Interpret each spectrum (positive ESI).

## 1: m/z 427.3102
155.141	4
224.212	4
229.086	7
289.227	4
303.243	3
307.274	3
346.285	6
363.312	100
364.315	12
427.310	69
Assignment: Formula candidates: C22H43N4O2S+ (82% of fragment height). It comes off at 4.8 min.

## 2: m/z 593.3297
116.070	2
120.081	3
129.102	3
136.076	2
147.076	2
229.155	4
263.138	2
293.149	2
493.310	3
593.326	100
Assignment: Small ions: 147.076 C5H11N2O3+, 136.076 C8H10NO+, 129.102 C6H13N2O+, 120.081 C8H10N+, 116.070 C5H10NO2+. Often a marker: 136.076 (tyrosine immonium), 120.081 (phenylalanine immonium); isomers are possible. It comes off at 2.6 min.

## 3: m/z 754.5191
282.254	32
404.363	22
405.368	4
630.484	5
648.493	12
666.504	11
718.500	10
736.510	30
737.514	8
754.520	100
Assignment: Mass differences fit H2O to 736.510, 2 H2O to 718.500. It comes off at 5.3 min.

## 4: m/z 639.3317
223.105	2	C9H16N2NaO3+
239.100	4	C9H16N2NaO4+
323.205	4
339.200	5
423.221	6
439.216	12
538.227	2
539.316	24
540.321	4
639.332	100	precursor
Assignment: Tentatively O=C1CCC(=O)N(O)CCCCCN(O)C(=O)CCC(=O)NCCCCCN(O)C(=O)CCC(=O)N(O)CCCCCN1 or a related isomer (C27H48N6O10, [M+Na]+). Likely class: Macrolactams. (p = 0.52). It comes off at 2.8 min.
Possible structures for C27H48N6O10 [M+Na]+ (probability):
O=C1CCC(=O)N(O)CCCCCNC(=O)CCC(=O)N(O)CCCOCCNC(=O)CCC(=O)N(O)CCCCCN1 (in silico) 0.08
O=C1CCC(=O)N(O)CCCCCN(O)C(=O)CCC(=O)NCCCCCN(O)C(=O)CCC(=O)N(O)CCCCCN1 0.08
something else 0.84

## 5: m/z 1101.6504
177.076	5	C7H13O5+
187.108	23	C8H15N2O3+
201.123	21	C9H17N2O3+
228.171	20	C11H22N3O2+
283.129	4
387.223	39
401.239	18
498.292	5
587.340	100
588.344	12
Assignment: C52H90N10NaO14+; most likely C26H45N5O7 as [2M+Na]+. No structure assigned. This ion alone may not settle the call. (p = 0.81). It comes off at 2.7 min.

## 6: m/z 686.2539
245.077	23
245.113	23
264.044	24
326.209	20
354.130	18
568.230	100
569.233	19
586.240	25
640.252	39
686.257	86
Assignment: Formula candidates: C33H40N3O13+ (96% of fragment height). It comes off at 2.8 min.

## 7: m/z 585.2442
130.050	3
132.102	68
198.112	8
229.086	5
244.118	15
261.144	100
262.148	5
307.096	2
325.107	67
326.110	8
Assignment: Small ions: 132.102 C6H14NO2+. Formula candidates: C31H41N2O5S2+ (100% of fragment height); C30H37N2O10+ (93% of fragment height). It comes off at 4.8 min.

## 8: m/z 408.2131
102.055	7	C4H8NO2+
120.081	87	C8H10N+
132.102	9	C6H14NO2+
136.076	40	C8H10NO+
186.091	16	C12H12NO+
243.134	29	C11H19N2O4+
249.123	100	C13H17N2O3+
249.159	52	C14H21N2O2+
277.118	30	C14H17N2O4+
277.154	7	C15H21N2O3+
Assignment: Tentatively Phe-Leu-Glu, CC(C)CC(NC(=O)C(N)Cc1ccccc1)C(=O)NC(CCC(=O)O)C(=O)O or a related isomer (C20H29N3O6, [M+H]+). (p = 0.51). It comes off at 3.1 min.

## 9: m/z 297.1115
111.044	1
123.080	2	C8H11O+
141.091	1
159.080	2	C11H11O+
201.091	6	C13H13O2+ loss of C5H4O2
229.086	25	C14H13O3+ loss of C4H4O
230.089	2
251.106	2	C17H15O2+ loss of CH2O2
279.102	5	C18H15O3+ loss of H2O
297.112	100	precursor
Assignment: C18H17O4+; most likely C18H16O4 as [M+H]+. No structure assigned. (p = 0.74). It comes off at 4.6 min.

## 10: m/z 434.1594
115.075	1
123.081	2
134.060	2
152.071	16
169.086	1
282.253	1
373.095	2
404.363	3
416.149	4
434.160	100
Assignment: Mass differences fit H2O to 416.149. Formula candidates: C25H24NO6+ (78% of fragment height); C17H28N3O8S+ (85% of fragment height). If C25H24NO6+: assigned ions: 416.149 C25H22NO5+, 169.086 C9H13O3+, 152.071 C8H10NO2+, 134.060 C8H8NO+, 123.081 C8H11O+, 115.075 C6H11O2+. It comes off at 4.9 min.

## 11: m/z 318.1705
223.112	19	C16H15O+ loss of C2H9NO3
229.086	22	C14H13O3+ loss of C4H11NO
241.122	87	C16H17O2+ loss of C2H7NO2
242.126	10
259.133	13	C16H19O3+ loss of C2H5NO
265.122	11	C18H17O2+ loss of 2 H2O + NH3
283.133	80	C18H19O3+ loss of H2O + NH3
284.136	11
301.143	100	C18H21O4+ loss of NH3
302.147	12
Assignment: Ion formula probably C18H24NO4+. (p = 0.82). It comes off at 3.7 min.

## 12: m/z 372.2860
280.239	2
292.275	14	C18H34N3+ loss of CH4O4
298.237	2	C17H32NO3+ loss of C2H6N2O
298.249	2	C16H32N3O2+ loss of C3H6O2
310.285	15	C18H36N3O+ loss of CH2O3
311.288	2
337.248	3	C19H33N2O3+ loss of H2O + NH3
354.275	33	C19H36N3O3+ loss of H2O
355.278	4
372.286	100	precursor
Assignment: C19H38N3O4+; most likely C19H37N3O4 as [M+H]+. No structure assigned. (p = 0.86). It comes off at 3.5 min.

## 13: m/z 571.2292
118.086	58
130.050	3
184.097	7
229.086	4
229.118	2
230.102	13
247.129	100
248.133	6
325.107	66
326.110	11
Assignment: Small ions: 118.086 C5H12NO2+. Formula candidates: C29H35N2O10+ (92% of fragment height). It comes off at 4.4 min.

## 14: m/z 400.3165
201.091	2	C13H13O2+
229.086	8
282.254	3	C16H32N3O+
323.092	1
338.316	10	C20H40N3O+ loss of CH2O3
339.320	1
344.279	2	C19H38NO4+ loss of C2H4N2
369.097	4
382.306	2	C21H40N3O3+ loss of H2O
400.317	100	precursor
Assignment: Ion formula probably C21H42N3O4+. (p = 0.51). It comes off at 4.7 min.

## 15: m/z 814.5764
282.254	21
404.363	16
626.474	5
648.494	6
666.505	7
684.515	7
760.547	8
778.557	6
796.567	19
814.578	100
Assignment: Mass differences fit H2O to 796.567, 2 H2O to 778.557, 3 H2O to 760.547. It comes off at 5.3 min.

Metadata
MS platform: Q Exactive
Preparation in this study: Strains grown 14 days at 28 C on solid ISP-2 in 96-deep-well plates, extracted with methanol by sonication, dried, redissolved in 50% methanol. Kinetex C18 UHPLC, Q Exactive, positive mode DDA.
This injection: run type: pooled QC; method: C18 reversed phase, positive mode DDA, Q Exactive
Title: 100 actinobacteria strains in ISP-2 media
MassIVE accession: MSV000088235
